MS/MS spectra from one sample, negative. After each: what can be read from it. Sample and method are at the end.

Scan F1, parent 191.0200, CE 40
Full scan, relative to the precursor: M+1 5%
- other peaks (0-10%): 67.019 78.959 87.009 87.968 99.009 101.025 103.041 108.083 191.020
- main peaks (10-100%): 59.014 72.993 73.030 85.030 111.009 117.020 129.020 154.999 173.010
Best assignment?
[M-H]- of C6H8O7; best candidate, uncertain: Citric acid, O=C(O)CC(O)(CC(=O)O)C(=O)O. Likely class: Carboxylic acids and derivatives. RT 13.4 min.
Ranked candidates for C6H8O7 [M-H]-: 0.58 Citric acid, O=C(O)CC(O)(CC(=O)O)C(=O)O; 0.42 other
Peak formulas, by exact mass: 59.014: C2H3O2-; 72.993: C2HO3-; 73.030: C3H5O2-; 85.030: C4H5O2-; 111.009: C5H3O3-; 117.020: C4H5O4-; 129.020: C5H5O4-; 173.010: C6H5O6-; 191.020: precursor

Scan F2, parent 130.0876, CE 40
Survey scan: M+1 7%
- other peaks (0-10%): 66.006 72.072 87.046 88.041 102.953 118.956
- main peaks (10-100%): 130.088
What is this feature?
The ion is C6H12NO2-. RT 13.4 min.

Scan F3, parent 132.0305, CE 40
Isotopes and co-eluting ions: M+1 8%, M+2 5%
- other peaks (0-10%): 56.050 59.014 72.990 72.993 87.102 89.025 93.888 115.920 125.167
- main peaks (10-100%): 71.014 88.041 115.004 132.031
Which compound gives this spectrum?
Tentatively Aspartic acid, NC(CC(=O)O)C(=O)O or a related isomer (C4H7NO4, [M-H]-). RT 13.4 min.
Ranked candidates for C4H7NO4 [M-H]-: 0.48 Aspartic acid, NC(CC(=O)O)C(=O)O; 0.09 4-amino-2-hydroxy-4-oxobutanoic acid, NC(=O)CC(O)C(=O)O; 0.43 other
Peak formulas, by exact mass: 71.014: C3H3O2-; 72.993: C2HO3-; 88.041: C3H6NO2-; 89.025: C3H5O3-; 115.004: C4H3O4-; 132.031: precursor

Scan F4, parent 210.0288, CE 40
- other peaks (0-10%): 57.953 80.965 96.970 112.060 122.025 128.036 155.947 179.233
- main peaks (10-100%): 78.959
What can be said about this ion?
[M-H]- of C4H10N3O5P, probably Phosphocreatine, CN(CC(=O)O)C(=N)NP(=O)(O)O. Likely class: Carboxylic acids and derivatives. The spectrum may be mixed. RT 13.5 min.
Ranked candidates for C4H10N3O5P [M-H]-: 0.74 Phosphocreatine, CN(CC(=O)O)C(=N)NP(=O)(O)O; 0.26 other
Peak formulas, by exact mass: 78.959: O3P- metaphosphate

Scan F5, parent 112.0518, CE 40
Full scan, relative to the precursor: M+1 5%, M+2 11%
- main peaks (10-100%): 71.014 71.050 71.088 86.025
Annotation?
Ion formula probably C4H6N3O-. Some main peaks are unassigned, so the spectrum may be mixed. RT 13.6 min.

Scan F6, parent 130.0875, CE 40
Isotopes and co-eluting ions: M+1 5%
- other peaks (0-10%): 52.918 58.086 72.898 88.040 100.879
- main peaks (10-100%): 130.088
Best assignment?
The ion is C6H12NO2-. RT 13.6 min.

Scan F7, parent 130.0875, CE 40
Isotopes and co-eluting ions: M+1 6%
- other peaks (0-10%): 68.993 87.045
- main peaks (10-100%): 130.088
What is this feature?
The ion is C6H12NO2-. This scan alone may not settle the call. RT 13.8 min.
Peak formulas, by exact mass: 87.045: C4H7O2-; 130.088: precursor

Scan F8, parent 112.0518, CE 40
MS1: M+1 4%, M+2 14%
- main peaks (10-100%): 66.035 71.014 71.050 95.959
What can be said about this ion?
The ion is C4H6N3O-. This scan alone may not settle the call. RT 14.2 min.

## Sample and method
Organism or sample type: Mus musculus
Mass spectrometer: Thermo Q Exactive Plus Orbitrap
Time: 16 hours
Dose: 20 ng/mL
Treatment: IL-4
Material: bone marrow-derived macrophages
Genotype: wild type
Sample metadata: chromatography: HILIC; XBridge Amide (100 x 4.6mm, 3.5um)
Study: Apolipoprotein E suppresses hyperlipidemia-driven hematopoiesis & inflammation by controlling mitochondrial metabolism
